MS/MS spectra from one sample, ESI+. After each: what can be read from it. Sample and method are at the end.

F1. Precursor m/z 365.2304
{365.230, 1.00} (C21H33O5+ precursor)
{249.147, 0.49}
{267.159, 0.36} (C15H23O4+)
{135.080, 0.20} (C9H11O+)
{209.117, 0.20} (C12H17O3+)
{71.086, 0.19} (C5H11+)
{99.080, 0.17} (C6H11O+)
{165.091, 0.17} (C10H13O2+)
{95.086, 0.15} (C7H11+)
{231.138, 0.15} (C15H19O2+)
{199.169, 0.14} (C12H23O2+)
{107.086, 0.12} (C8H11+)
{109.101, 0.12} (C8H13+)
{81.070, 0.11} (C6H9+)
{151.097, 0.11} (C6H15O4+)
{207.102, 0.11} (C12H15O3+)
{93.070, 0.11} (C7H9+)
{121.101, 0.10}
{125.096, 0.10}
{89.060, 0.09}
{250.150, 0.09}
{123.080, 0.09}
{179.011, 0.09}
{347.222, 0.08} (C21H31O4+)
{133.086, 0.08}
{59.061, 0.08}
{99.044, 0.08} (C5H7O2+)
{57.070, 0.08} (C4H9+)
Annotation: Best ion formula, uncertain: C21H33O5+. A better scan would help confirm this. Confidence 0.79. Eluted at 4.0 min.

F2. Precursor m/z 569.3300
{125.096, 1.00}
{213.112, 0.78} (C11H17O4+)
{227.128, 0.75} (C12H19O4+)
{107.086, 0.61} (C8H11+)
{95.086, 0.55} (C7H11+)
{147.117, 0.55} (C11H15+)
{109.101, 0.54} (C8H13+)
{93.070, 0.51} (C7H9+)
{123.080, 0.48}
{81.070, 0.48} (C6H9+)
{97.101, 0.43} (C7H13+)
{569.330, 0.43} (C28H50NaO10+ precursor)
{133.101, 0.39} (C10H13+)
{83.086, 0.39} (C6H11+)
{121.101, 0.39}
{99.044, 0.38} (C5H7O2+)
{99.080, 0.36} (C6H11O+)
{165.091, 0.36} (C10H13O2+)
{59.050, 0.35} (C3H7O+)
{89.060, 0.35} (C4H9O2+)
{259.170, 0.34} (C17H23O2+)
{149.096, 0.34} (C10H13O+)
{153.091, 0.34} (C9H13O2+)
{119.085, 0.33} (C9H11+)
{143.107, 0.32} (C8H15O2+)
{193.122, 0.31} (C12H17O2+)
{71.049, 0.31} (C4H7O+)
{127.112, 0.30} (C8H15O+)
Annotation: Best ion formula, uncertain: C28H50NaO10+. The call may need more than this one scan. Confidence 0.54. Eluted at 4.0 min.

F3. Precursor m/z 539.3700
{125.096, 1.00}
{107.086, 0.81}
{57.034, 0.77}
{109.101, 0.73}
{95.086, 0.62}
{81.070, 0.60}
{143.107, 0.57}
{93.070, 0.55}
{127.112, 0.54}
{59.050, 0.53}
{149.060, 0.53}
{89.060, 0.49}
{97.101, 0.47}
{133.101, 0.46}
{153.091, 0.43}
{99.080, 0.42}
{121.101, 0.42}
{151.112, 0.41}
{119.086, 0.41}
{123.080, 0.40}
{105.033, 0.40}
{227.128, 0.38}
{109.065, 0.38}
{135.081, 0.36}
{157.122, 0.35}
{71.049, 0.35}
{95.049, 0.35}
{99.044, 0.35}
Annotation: Small ions: 133.101 C10H13+, 119.086 C9H11+, 109.101 C8H13+, 107.086 C8H11+, 97.101 C7H13+, 95.086 C7H11+, 93.070 C7H9+, 89.060 C4H9O2+, 81.070 C6H9+, 71.049 C4H7O+, 59.050 C3H7O+, 57.034 C3H5O+. Commonly read as 89.060 (polyethylene glycol unit), though other structures fit. Candidate ion formulas, none certain: C27H56O8P+, score 0.20; C29H51N2O7+, score 0.15. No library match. Eluted at 4.0 min.

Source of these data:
Organism or sample type: Homo sapiens
MS platform: Q Exactive
Study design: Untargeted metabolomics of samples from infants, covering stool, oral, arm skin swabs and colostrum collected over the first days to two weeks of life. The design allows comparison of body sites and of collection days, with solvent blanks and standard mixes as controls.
Extract: ethanol-water (9:1)
Method: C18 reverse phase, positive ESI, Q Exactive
Material: arm skin swab
Time: day 8
Keywords: SEED, untargeted metabolomics, fecal
MassIVE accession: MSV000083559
